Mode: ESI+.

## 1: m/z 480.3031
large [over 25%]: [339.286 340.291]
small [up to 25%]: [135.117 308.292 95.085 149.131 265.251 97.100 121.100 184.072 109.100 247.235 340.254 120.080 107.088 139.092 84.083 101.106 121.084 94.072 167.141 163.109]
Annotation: Losses from the precursor: C2H8NO4P to 339.286. Low-mass fragments fit 135.117 C10H15+, 121.084 C5H13O3+, 101.106 C5H13N2+, 97.100 C7H13+, 95.085 C7H11+. Retention 6.6 min.

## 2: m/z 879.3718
large [over 25%]: [177.052 [C8H7N3O2+•] 439.180 615.226 323.086]
small [up to 25%]: [616.228 411.183 440.183 178.055 587.227 879.374 [C48H55N4O12+ precursor] 588.235 324.089 617.229 248.124 [C9H18N3O5+] 265.151 [C9H21N4O5+] 703.323 437.160 145.027 412.188 465.155 341.107 462.256]
Annotation: Likely formula C48H54N4O12 ([M+H]+, ion C48H55N4O12+). Retention 4.7 min.

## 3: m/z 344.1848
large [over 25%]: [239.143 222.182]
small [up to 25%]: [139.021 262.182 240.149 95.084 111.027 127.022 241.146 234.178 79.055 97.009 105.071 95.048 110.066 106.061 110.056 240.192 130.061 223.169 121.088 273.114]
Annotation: Best ion formula, uncertain: C20H26NO4+. Retention 5.4 min.

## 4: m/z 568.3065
large [over 25%]: [151.075 [C9H11O2+] 191.104]
small [up to 25%]: [175.073 205.118 152.077 357.231 110.073 141.014 339.232 [C23H31O2+] 192.112 217.080 231.136 [C15H19O2+] 219.138 [C14H19O2+] 165.089 193.148 102.055 120.089 226.080 238.180 [C14H24NO2+] 215.134 459.261 109.102 [C8H13+]]
Annotation: Best ion formula, uncertain: C29H46NO10+. This scan alone may not settle the call. Retention 5.8 min.

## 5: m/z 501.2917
large [over 25%]: [461.259 [C21H43NaO7P+ loss of C3H4]]
small [up to 25%]: [443.249 341.304 [C21H41O3+] 477.224 195.002 [C3H9NaO6P+] 164.004 308.934 303.192 381.291 229.156 462.275 238.042 236.193 225.142 319.164 341.258]
Annotation: Best ion formula, uncertain: C24H47NaO7P+. Another ion of the same compound would help confirm this. Retention 7.2 min.

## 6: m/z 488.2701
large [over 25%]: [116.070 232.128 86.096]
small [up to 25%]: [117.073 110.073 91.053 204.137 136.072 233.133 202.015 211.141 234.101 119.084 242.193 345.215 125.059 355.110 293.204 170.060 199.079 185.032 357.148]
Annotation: Low-mass fragments fit 116.070 C5H10NO2+, 86.096 C5H12N+. Possible markers: 86.096 (leucine or isoleucine immonium). Retention 5.7 min.

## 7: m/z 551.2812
large [over 25%]: [151.074 [C9H11O2+] 191.105 [C12H15O2+] 217.082 175.074]
small [up to 25%]: [247.093 205.120 165.092 [C10H13O2+] 440.252 192.106 177.089 [C11H13O2+] 248.101 255.096 193.153 203.099 218.086 175.145 211.168 [C13H23O2+] 237.179 123.078 291.087 152.076 273.068]
Annotation: Best ion formula, uncertain: C29H43O10+. Another ion of the same compound would help confirm this. Retention 5.8 min.

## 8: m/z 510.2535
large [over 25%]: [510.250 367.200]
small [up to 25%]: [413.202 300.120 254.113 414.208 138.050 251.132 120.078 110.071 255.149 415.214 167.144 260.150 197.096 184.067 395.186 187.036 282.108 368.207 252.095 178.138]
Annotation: Low-mass fragments fit 167.144 C11H19O+. Retention 5.7 min.

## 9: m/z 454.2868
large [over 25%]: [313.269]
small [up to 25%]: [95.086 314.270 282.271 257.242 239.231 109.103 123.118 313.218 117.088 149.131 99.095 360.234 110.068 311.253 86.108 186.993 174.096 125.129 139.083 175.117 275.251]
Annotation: Losses from the precursor: C2H8NO4P to 313.269. Low-mass fragments fit 95.086 C7H11+. Retention 6.5 min.

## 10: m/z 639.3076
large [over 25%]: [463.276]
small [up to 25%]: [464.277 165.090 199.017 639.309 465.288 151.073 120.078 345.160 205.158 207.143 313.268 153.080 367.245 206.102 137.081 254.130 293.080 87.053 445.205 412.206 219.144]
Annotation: Likely formula C34H48O10 ([M+Na]+, ion C34H48NaO10+). Some main peaks are unassigned, so the spectrum may be mixed. Retention 6.6 min.

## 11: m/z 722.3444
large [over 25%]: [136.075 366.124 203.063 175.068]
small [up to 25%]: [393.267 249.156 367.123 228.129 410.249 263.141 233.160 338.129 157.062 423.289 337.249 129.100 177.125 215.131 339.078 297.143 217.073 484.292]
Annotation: Unassigned. Retention 4.9 min.

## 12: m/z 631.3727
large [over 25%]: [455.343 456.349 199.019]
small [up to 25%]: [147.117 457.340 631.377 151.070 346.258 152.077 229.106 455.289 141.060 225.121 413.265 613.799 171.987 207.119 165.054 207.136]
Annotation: Best ion formula, uncertain: C36H52N2NaO6+. Another ion of the same compound would help confirm this. Retention 7.4 min.

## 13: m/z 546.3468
large [over 25%]: [146.981 [C2H5NaO4P+] 341.298]
small [up to 25%]: [184.069 342.301 487.272 546.343 86.100 164.997 104.105 109.099 95.089 177.051 146.949 117.086 120.078 195.004 124.999 136.075 [C8H10NO+] 84.083 443.255 82.070 203.099]
Annotation: Likely formula C26H54NO7P ([M+Na]+, ion C26H54NNaO7P+). Retention 7.3 min.

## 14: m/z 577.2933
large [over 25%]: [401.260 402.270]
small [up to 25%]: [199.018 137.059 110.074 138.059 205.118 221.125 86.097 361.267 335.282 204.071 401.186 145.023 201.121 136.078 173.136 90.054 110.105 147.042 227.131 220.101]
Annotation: Ion formula C29H46NaO10+; adduct and structure open. Another ion of the same compound would help confirm this. Some main peaks are unassigned, so the spectrum may be mixed. Retention 6.3 min.

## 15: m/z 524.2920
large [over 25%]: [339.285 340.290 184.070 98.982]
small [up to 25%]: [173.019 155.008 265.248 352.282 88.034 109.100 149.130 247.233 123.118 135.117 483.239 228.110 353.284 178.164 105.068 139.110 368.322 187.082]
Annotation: Low-mass fragments fit 135.117 C10H15+, 123.118 C9H15+, 109.100 C8H13+. Retention 6.6 min.

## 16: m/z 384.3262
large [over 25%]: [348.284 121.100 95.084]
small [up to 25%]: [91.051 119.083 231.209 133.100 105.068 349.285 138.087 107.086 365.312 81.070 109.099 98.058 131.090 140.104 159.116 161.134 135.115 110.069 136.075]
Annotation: Low-mass fragments fit 107.086 C8H11+, 81.070 C6H9+. Retention 5.3 min.

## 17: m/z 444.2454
large [over 25%]: [138.089 [C6H10N4+•] 130.049 122.057]
small [up to 25%]: [228.047 [C7H8N4O5+•] 148.060 [C5H10NO4+] 251.174 177.050 [C5H9N2O5+] 207.147 102.054 [C4H8NO2+] 139.095 140.104 444.243 [C19H34N5O7+ precursor] 84.081 [C5H10N+] 110.073 103.059 227.086 95.046 208.158 197.130 [C10H17N2O2+] 84.048 112.043 218.143]
Annotation: Best ion formula, uncertain: C19H34N5O7+. The call may need more than this one scan. Retention 5.2 min.

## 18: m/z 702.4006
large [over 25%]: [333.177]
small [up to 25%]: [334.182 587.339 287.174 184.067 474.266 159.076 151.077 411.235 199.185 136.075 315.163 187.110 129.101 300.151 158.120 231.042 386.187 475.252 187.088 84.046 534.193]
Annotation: Low-mass fragments fit 159.076 C6H11N2O3+. Formula candidates: C40H53FN5O5+ (100% of fragment height). Retention 5.9 min.

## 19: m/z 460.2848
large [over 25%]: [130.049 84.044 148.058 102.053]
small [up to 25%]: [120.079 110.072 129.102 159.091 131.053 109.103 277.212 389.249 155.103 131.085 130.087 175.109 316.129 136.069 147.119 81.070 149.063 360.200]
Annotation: Low-mass fragments fit 131.085 C10H11+, 130.087 C6H12NO2+, 81.070 C6H9+. Retention 4.7 min.

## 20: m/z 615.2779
large [over 25%]: [299.135 [C12H19N4O5+] 285.121 [C16H17N2O3+]]
small [up to 25%]: [300.144 [C14H22NO6+] 317.146 165.088 [C5H13N2O4+] 243.112 [C14H15N2O2+] 315.129 [C12H19N4O6+] 136.076 [C8H10NO+] 255.110 301.145 318.143 286.122 121.099 157.137 129.062 191.083 302.150 151.073 316.133 197.076 147.119 121.082]
Annotation: Best ion formula, uncertain: C34H39N4O7+. Retention 5.7 min.

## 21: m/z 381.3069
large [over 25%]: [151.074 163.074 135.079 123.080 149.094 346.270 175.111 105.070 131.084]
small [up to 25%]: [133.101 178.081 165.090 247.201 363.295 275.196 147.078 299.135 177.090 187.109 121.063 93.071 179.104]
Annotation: Losses from the precursor: H2O to 363.295, H2O + NH3 to 346.270. Low-mass fragments fit 133.101 C10H13+, 105.070 C8H9+. Retention 5.7 min.

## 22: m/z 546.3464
large [over 25%]: [146.980 341.302 [C21H41O3+] 487.275 [C23H45NaO7P+ loss of C3H9N]]
small [up to 25%]: [342.306 184.071 546.343 488.279 109.099 95.087 83.086 [C6H11+] 111.120 137.130 285.278 [C18H37O2+] 363.285 [C21H40NaO3+] 240.102 292.184 477.235 387.267 [C21H40O4P+] 103.071 207.991 287.248 124.998]
Annotation: Likely the lipid LPC 18:0 (C26H54NO7P, [M+Na]+). Retention 7.3 min.

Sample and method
Sample origin: Mus musculus
Mass spectrometer: maXis
Run details: material: ileum; treatment: gavage of Glycocholic acid; background: antibiotic treated (ampicillin, vancomycin, neomycin, metronidazole); health: healthy; method: C18 reverse phase, ESI positive, maXis Impact HD; extract: methanol-water (7:3)
Study: Antibiotic Mice All Tissue
Keywords: Antibiotics, Bile Acids, Mice tissue
MassIVE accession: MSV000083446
